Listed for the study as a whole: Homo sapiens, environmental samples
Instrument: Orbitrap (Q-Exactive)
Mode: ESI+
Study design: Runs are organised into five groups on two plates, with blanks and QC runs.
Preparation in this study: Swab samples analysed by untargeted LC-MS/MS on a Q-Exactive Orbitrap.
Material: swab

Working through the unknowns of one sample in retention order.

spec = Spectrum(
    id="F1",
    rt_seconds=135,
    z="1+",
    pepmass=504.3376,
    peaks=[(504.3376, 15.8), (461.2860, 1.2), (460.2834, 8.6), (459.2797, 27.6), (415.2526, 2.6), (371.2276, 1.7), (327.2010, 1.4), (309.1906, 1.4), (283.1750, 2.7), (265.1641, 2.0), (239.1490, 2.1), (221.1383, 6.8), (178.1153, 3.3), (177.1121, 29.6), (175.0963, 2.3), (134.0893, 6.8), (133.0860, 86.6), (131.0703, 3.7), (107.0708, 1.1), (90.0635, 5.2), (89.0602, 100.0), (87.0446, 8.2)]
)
[M+NH4]+ of C22H46O11; best candidate, uncertain: CCOCCOCCOCCOCCOCCOCCOCCOCCOCCOCCO. Likely class: Organooxygen compounds.
Annotated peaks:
87.0446 C4H7O2+
89.0602 C4H9O2+
177.1121 C8H17O4+
221.1383 C10H21O5+
459.2797 C20H43O11+
504.3376 C22H50NO11+ precursor
Ranked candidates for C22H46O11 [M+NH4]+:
CCOCCOCCOCCOCCOCCOCCOCCOCCOCCOCCO: 64%
OCCOCCOCCOCCOCCCCOCCOCCOCCOCCOCCO: 3%
other: 33%

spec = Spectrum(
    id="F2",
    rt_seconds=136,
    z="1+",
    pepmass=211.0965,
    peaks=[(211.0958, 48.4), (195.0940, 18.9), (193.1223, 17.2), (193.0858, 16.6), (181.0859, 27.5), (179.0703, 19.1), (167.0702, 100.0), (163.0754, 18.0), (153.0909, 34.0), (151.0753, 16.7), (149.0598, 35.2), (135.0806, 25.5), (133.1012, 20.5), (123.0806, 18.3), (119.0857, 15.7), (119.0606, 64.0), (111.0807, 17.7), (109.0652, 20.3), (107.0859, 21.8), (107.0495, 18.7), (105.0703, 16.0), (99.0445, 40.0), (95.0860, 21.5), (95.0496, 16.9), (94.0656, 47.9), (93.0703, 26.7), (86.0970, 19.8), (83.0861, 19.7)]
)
Neutral losses: H2O to 193.0858, CH2O to 181.0859, CH4O to 179.0703, C2H4O2 to 151.0753. By mass alone: 135.0806 C9H11O+, 123.0806 C8H11O+, 119.0857 C9H11+, 119.0606 C7H7N2+, 111.0807 C7H11O+, 109.0652 C7H9O+, 107.0859 C8H11+, 107.0495 C7H7O+, 105.0703 C8H9+, 99.0445 C5H7O2+, 95.0860 C7H11+, 95.0496 C6H7O+, 94.0656 C6H8N+, 93.0703 C7H9+, 83.0861 C6H11+.

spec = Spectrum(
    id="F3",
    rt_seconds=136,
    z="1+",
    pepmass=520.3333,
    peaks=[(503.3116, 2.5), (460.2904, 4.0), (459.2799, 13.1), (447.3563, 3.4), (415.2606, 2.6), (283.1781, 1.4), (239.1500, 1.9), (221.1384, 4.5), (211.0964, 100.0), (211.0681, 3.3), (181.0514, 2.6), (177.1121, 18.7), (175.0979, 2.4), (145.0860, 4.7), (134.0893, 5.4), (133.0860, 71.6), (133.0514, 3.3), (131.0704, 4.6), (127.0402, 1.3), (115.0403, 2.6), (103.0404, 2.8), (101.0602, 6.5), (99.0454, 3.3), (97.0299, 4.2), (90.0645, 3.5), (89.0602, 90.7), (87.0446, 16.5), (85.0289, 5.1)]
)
[M+NH4]+ of C22H46O12, probably undecaethylene glycol, OCCOCCOCCOCCOCCOCCOCCOCCOCCOCCOCCO. Likely class: Organooxygen compounds.
Annotated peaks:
85.0289 C4H5O2+
87.0446 C4H7O2+
89.0602 C4H9O2+ (*CCOCCO)
101.0602 C5H9O2+
131.0704 C6H11O3+
145.0860 C7H13O3+
177.1121 C8H17O4+ (*CCOCCOCCOCCO)
211.0964 C11H15O4+
221.1384 C10H21O5+ (*CCOCCOCCOCCOCCO)
459.2799 C20H43O11+ (*OCCOCCOCCOCCOCCOCCOCCOCCOCCOCCO)
Ranked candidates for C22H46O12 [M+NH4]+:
undecaethylene glycol, OCCOCCOCCOCCOCCOCCOCCOCCOCCOCCOCCO: 89%
other: 11%

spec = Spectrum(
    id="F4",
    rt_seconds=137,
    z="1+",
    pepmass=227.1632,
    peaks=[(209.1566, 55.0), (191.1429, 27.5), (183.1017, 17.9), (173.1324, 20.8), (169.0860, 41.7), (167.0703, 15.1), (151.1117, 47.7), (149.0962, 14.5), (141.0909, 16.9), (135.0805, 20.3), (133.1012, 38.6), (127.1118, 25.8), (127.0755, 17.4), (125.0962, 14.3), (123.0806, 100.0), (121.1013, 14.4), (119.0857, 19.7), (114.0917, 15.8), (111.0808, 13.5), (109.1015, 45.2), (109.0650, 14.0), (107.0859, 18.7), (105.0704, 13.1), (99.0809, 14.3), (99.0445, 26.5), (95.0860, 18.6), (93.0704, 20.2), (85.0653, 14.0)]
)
C13H23O3+; most likely C13H22O3 as [M+H]+. No structure assigned.
Annotated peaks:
85.0653 C5H9O+
93.0704 C7H9+
95.0860 C7H11+
99.0445 C5H7O2+
99.0809 C6H11O+
105.0704 C8H9+
107.0859 C8H11+
109.0650 C7H9O+
109.1015 C8H13+
111.0808 C7H11O+
119.0857 C9H11+
121.1013 C9H13+
123.0806 C8H11O+
125.0962 C8H13O+
127.0755 C7H11O2+
127.1118 C8H15O+
141.0909 C8H13O2+
149.0962 C10H13O+
151.1117 C10H15O+
169.0860 C9H13O3+
173.1324 C13H17+
183.1017 C10H15O3+
191.1429 C13H19O+
Ranked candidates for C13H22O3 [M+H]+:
6,6-dimethyl-2,5,10-undecanetrione, CC(=O)CCCC(C)(C)C(=O)CCC(C)=O: 19%
other: 81%

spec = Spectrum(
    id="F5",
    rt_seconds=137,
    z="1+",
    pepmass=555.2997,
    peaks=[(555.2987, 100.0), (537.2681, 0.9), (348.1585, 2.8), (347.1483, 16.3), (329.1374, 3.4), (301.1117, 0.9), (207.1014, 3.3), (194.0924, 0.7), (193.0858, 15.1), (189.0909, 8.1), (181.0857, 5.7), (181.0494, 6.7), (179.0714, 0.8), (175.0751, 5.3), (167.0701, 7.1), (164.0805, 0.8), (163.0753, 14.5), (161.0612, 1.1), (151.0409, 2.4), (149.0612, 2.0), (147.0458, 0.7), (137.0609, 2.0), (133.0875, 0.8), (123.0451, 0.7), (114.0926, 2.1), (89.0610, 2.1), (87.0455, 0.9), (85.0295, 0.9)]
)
C23H48NaO13+; most likely C23H48O13 as [M+Na]+. No structure assigned. This ion alone may not settle the call.
Annotated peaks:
85.0295 C4H5O2+
123.0451 C7H7O2+
137.0609 C8H9O2+
163.0753 C10H11O2+
167.0701 C9H11O3+
175.0751 C11H11O2+
179.0714 C10H11O3+
181.0494 C9H9O4+
181.0857 C10H13O3+
189.0909 C12H13O2+
193.0858 C11H13O3+
207.1014 C12H15O3+
555.2987 C23H48NaO13+ precursor

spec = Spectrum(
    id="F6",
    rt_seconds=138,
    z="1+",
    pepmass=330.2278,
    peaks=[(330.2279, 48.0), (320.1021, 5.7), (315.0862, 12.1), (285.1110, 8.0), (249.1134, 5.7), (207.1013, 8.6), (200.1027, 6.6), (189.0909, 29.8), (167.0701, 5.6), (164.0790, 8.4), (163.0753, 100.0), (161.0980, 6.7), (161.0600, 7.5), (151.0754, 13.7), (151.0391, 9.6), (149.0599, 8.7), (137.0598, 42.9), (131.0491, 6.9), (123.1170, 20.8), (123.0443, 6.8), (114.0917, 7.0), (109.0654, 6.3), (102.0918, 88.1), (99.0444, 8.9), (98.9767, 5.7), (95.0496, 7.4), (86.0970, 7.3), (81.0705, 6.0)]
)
C17H32NO5+; most likely C17H31NO5 as [M+H]+. No structure assigned. Likely class: Fatty Acyls. A better scan would help confirm this.
Annotated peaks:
81.0705 C6H9+
86.0970 C5H12N+
95.0496 C6H7O+
99.0444 C5H7O2+
102.0918 C5H12NO+
109.0654 C7H9O+
114.0917 C6H12NO+
123.0443 C7H7O2+
123.1170 C9H15+
131.0491 C9H7O+
137.0598 C8H9O2+
149.0599 C9H9O2+
151.0391 C8H7O3+
151.0754 C9H11O2+
161.0600 C10H9O2+
163.0753 C10H11O2+
167.0701 C9H11O3+
330.2279 C17H32NO5+ precursor
Ranked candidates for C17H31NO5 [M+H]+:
CCOC(=O)CCC(=O)OC1CC(C)(C)N(CCO)C(C)(C)C1 (in silico): 16%
CCOC(=O)CCC(=O)OC(C)N1C(C)(C)CC(O)CC1(C)C: 3%
other: 81%

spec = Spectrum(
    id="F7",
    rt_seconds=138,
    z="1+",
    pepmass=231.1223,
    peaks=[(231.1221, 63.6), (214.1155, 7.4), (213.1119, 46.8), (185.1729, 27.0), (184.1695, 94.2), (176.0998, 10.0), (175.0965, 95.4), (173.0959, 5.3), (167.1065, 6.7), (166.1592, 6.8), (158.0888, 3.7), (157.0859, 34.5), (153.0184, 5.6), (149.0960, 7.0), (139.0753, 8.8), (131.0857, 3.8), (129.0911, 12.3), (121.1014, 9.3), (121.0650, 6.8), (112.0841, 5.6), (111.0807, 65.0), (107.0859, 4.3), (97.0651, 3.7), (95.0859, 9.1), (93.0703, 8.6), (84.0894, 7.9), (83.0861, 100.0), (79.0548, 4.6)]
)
C11H19O5+; most likely C11H18O5 as [M+H]+. No structure assigned.
Annotated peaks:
79.0548 C6H7+
83.0861 C6H11+
93.0703 C7H9+
95.0859 C7H11+
107.0859 C8H11+
111.0807 C7H11O+
121.0650 C8H9O+
121.1014 C9H13+
129.0911 C7H13O2+
139.0753 C8H11O2+
149.0960 C10H13O+
157.0859 C8H13O3+
167.1065 C10H15O2+
175.0965 C8H15O4+
213.1119 C11H17O4+
231.1221 C11H19O5+ precursor
Ranked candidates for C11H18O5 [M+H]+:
8-(oxiran-2-ylmethoxy)-8-oxooctanoic acid, O=C(O)CCCCCCC(=O)OCC1CO1: 23%
other: 77%

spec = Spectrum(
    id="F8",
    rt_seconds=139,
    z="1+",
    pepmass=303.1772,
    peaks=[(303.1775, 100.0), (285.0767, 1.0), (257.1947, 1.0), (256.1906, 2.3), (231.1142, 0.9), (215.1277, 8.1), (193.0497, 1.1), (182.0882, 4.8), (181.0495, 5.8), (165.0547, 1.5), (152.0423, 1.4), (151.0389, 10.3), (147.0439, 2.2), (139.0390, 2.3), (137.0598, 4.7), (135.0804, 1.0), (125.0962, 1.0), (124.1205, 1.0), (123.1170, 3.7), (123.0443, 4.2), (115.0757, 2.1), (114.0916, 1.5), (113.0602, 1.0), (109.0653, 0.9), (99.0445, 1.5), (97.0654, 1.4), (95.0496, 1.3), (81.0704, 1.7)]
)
Tentative composition C11H23N6O4+. A better scan would help confirm this.
Annotated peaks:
81.0704 C6H9+
95.0496 C6H7O+
97.0654 C6H9O+
99.0445 C5H7O2+
109.0653 C7H9O+
113.0602 C6H9O2+
114.0916 C6H12NO+
115.0757 C6H11O2+
123.0443 C7H7O2+
139.0390 C7H7O3+
303.1775 C11H23N6O4+ precursor

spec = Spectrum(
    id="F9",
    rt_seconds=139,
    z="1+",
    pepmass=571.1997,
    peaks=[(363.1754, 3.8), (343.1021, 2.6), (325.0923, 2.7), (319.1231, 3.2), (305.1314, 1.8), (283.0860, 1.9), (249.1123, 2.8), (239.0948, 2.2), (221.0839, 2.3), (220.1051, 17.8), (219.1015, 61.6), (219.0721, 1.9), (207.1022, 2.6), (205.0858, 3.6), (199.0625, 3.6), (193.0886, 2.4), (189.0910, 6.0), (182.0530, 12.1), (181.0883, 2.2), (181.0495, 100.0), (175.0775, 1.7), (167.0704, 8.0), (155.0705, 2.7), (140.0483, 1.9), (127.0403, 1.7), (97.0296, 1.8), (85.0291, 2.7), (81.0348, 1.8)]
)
C26H35O14+; most likely C26H34O14 as [M+H]+. No structure assigned.
Annotated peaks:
167.0704 C9H11O3+
181.0495 C9H9O4+
189.0910 C12H13O2+
219.1015 C13H15O3+

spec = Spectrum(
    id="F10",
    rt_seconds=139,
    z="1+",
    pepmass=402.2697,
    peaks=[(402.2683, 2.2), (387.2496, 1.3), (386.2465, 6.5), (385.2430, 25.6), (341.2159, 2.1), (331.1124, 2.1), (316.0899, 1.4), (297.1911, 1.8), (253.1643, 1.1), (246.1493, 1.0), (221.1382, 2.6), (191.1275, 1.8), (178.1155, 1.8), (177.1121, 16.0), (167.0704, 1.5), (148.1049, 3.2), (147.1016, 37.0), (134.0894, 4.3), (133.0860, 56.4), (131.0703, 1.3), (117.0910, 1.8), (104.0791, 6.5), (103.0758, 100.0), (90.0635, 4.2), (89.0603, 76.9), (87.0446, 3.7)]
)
[M+NH4]+ of C17H36O9, probably COCCOCCOCCOCCOCCOCCOCCOCCO. Likely class: Organooxygen compounds.
Annotated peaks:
89.0603 C4H9O2+
103.0758 C5H11O2+ (*CCOCCOC)
147.1016 C7H15O3+ (*CCOCCOCCOC)
177.1121 C8H17O4+
385.2430 C17H37O9+
402.2683 C17H40NO9+ precursor
Ranked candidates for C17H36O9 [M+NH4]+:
COCCOCCOCCOCCOCCOCCOCCOCCO: 77%
other: 23%

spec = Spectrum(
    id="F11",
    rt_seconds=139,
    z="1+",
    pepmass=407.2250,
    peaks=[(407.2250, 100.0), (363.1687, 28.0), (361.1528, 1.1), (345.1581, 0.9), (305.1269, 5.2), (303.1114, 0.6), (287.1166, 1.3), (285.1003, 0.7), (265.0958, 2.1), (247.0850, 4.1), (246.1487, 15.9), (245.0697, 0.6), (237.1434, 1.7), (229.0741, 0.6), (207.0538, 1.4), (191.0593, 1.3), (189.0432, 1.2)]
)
Composition C17H36NaO9+; not identified further. This ion alone may not settle the call.

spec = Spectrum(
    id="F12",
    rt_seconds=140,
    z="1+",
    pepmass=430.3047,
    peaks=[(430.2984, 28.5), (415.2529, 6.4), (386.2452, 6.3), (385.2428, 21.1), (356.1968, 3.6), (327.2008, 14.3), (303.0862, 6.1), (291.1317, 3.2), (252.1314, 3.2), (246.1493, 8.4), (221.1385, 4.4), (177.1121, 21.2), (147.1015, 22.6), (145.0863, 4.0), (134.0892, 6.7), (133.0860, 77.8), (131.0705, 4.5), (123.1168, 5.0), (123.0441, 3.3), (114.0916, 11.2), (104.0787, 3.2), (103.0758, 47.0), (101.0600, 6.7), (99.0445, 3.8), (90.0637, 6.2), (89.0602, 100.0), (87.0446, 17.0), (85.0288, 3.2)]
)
By mass alone: 123.1168 C9H15+, 114.0916 C6H12NO+, 103.0758 C5H11O2+, 101.0600 C5H9O2+, 89.0602 C4H9O2+, 87.0446 C4H7O2+.

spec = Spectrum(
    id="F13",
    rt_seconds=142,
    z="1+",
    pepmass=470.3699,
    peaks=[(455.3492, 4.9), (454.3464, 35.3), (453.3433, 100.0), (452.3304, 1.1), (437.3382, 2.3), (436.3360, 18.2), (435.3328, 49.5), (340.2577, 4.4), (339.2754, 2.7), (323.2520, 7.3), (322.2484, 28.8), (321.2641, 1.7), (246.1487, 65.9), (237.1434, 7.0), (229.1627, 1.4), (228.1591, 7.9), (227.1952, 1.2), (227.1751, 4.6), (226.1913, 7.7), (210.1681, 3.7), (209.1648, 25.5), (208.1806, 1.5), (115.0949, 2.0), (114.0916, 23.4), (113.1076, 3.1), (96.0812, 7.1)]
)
[M+NH4]+ of C24H44N4O4; best candidate, uncertain: O=C1CCCCCNC(=O)CCCCCNC(=O)CCCCCNC(=O)CCCCCN1.
Annotated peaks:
96.0812 C6H10N+
114.0916 C6H12NO+
209.1648 C12H21N2O+
226.1913 C12H24N3O+
227.1751 C12H23N2O2+
228.1591 C12H22NO3+
246.1487 C15H20NO2+
322.2484 C18H32N3O2+
435.3328 C24H43N4O3+
453.3433 C24H45N4O4+
Ranked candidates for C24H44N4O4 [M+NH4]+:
O=C1CCCCCNC(=O)CCCCCNC(=O)CCCCCNC(=O)CCCCCN1: 59%
other: 41%

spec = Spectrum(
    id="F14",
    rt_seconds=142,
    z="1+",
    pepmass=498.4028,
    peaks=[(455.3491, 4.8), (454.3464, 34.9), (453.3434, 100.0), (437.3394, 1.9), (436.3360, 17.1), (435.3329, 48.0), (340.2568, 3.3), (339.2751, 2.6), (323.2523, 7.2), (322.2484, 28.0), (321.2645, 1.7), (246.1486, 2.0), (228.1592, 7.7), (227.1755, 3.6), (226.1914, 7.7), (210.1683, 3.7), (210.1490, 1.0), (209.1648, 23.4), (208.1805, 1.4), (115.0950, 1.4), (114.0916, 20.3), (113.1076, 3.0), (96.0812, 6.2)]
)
By mass alone: 114.0916 C6H12NO+, 96.0812 C6H10N+.

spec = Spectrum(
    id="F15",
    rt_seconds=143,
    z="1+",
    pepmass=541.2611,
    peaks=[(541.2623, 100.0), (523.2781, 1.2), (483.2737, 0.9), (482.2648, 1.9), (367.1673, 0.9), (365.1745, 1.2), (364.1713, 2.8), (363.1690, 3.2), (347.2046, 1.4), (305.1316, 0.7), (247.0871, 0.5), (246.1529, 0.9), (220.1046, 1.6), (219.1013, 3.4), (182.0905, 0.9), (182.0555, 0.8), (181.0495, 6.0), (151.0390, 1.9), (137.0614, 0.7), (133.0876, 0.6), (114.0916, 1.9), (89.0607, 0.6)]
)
Composition C22H46KO12+; not identified further. This ion alone may not settle the call.

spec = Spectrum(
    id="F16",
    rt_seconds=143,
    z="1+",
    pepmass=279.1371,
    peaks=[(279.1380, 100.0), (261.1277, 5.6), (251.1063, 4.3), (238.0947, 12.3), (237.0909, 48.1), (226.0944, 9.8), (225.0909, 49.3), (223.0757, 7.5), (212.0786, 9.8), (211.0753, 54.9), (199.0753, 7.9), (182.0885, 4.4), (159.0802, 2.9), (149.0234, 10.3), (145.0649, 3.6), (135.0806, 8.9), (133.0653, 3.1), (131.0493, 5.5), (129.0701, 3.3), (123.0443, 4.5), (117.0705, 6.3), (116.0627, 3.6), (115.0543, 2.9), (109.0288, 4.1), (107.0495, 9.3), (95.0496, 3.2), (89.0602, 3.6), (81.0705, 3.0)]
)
[M+H]+ of C19H18O2; a weak lead is Oc1ccc2cc1Oc1ccc(cc1)CCC=CC=CC2 or something close to it.
Annotated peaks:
81.0705 C6H9+
95.0496 C6H7O+
107.0495 C7H7O+
109.0288 C6H5O2+
115.0543 C9H7+
117.0705 C9H9+
123.0443 C7H7O2+
129.0701 C10H9+
131.0493 C9H7O+
133.0653 C9H9O+
135.0806 C9H11O+
145.0649 C10H9O+
159.0802 C11H11O+
199.0753 C13H11O2+
211.0753 C14H11O2+
223.0757 C15H11O2+
225.0909 C15H13O2+
237.0909 C16H13O2+
251.1063 C17H15O2+
261.1277 C19H17O+
279.1380 C19H19O2+ precursor
Ranked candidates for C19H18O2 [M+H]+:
Oc1ccc2cc1Oc1ccc(cc1)CCC=CC=CC2: 41%
Oc1ccc2cc1-c1cc(ccc1O)CCC=CC=CC2: 3%
other: 56%

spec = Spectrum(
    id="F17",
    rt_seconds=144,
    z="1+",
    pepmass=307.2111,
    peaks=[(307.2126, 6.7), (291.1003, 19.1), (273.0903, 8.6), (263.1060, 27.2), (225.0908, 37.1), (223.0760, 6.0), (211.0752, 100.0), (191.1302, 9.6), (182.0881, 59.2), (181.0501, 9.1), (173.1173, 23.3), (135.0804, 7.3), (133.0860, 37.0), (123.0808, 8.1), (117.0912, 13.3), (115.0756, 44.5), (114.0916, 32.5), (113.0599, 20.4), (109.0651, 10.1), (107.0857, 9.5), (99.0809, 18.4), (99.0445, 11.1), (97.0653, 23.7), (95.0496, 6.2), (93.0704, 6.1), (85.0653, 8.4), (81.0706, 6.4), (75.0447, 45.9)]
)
Tentative composition C15H31O6+. Some main peaks are unassigned, so the spectrum may be mixed.

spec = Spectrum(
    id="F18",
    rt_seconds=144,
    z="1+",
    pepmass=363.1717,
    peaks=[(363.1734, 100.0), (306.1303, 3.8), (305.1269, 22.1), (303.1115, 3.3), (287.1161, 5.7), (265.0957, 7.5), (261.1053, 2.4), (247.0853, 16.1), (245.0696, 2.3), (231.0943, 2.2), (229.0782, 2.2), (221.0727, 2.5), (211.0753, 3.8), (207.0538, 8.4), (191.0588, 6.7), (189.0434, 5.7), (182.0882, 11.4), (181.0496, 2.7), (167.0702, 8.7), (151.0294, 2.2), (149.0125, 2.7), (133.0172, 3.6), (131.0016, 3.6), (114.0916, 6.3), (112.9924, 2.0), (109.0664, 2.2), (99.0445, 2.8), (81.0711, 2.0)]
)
Possibly a dimer of the ion at 182.0882. By mass alone: 114.0916 C6H12NO+, 99.0445 C5H7O2+.

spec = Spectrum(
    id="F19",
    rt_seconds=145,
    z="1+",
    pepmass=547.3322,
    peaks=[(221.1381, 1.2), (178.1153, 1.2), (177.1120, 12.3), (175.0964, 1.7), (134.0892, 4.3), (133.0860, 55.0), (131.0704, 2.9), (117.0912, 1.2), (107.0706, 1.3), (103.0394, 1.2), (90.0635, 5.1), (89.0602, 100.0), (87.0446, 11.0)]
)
[M+H]+ of C24H50O13, probably dodecaethylene glycol, OCCOCCOCCOCCOCCOCCOCCOCCOCCOCCOCCOCCO. Likely class: Organooxygen compounds.
Annotated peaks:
87.0446 C4H7O2+
89.0602 C4H9O2+ (*CCOCCO)
177.1120 C8H17O4+ (*CCOCCOCCOCCO)
Ranked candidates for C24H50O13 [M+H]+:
dodecaethylene glycol, OCCOCCOCCOCCOCCOCCOCCOCCOCCOCCOCCOCCO: 84%
other: 16%
